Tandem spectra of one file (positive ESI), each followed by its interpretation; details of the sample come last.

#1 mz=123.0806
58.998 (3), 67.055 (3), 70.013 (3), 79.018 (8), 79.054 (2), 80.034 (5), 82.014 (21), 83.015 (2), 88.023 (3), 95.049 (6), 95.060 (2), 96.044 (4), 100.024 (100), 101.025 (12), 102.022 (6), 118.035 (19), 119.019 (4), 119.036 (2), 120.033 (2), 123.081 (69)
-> Best ion formula, uncertain: C8H11O+. A better scan would help confirm this. Much of the strong signal is not assigned to this ion. Observed at 0.2 min.

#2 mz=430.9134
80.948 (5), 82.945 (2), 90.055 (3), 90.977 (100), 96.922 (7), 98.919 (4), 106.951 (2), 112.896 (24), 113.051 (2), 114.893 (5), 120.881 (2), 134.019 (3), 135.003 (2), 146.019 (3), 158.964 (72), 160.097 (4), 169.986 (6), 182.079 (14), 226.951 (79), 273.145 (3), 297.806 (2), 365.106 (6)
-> Probably not a sample metabolite as such: salt cluster ion, C6H6O12Na7+. Confidence 0.84. Observed at 0.2 min.

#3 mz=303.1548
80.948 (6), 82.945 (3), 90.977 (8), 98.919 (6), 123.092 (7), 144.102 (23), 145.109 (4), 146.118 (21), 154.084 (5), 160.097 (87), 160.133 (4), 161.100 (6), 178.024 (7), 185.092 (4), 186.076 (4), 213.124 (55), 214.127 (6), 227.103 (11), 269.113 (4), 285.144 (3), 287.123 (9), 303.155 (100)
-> Best ion formula, uncertain: C13H23N2O6+. Confidence 0.70. Observed at 0.2 min.
Annotated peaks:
- m/z 303.155 C13H23N2O6+ precursor
- m/z 287.123 C12H19N2O6+ (loss of CH4)
- m/z 269.113 C12H17N2O5+ (loss of CH6O)
- m/z 227.103 C10H15N2O4+ (loss of C3H8O2)
- m/z 213.124 C10H17N2O3+ (loss of C3H6O3)
- m/z 186.076 C8H12NO4+
- m/z 185.092 C8H13N2O3+
- m/z 160.133 C8H18NO2+
- m/z 160.097 C7H14NO3+
- m/z 146.118 C7H16NO2+
- m/z 144.102 C7H14NO2+
- m/z 123.092 C7H11N2+

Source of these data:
Source: Homo sapiens
Mass spectrometer: Q Exactive
Study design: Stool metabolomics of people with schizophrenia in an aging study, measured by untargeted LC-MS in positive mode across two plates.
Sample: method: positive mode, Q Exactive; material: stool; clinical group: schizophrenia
Project: Schizophrenia and aging study
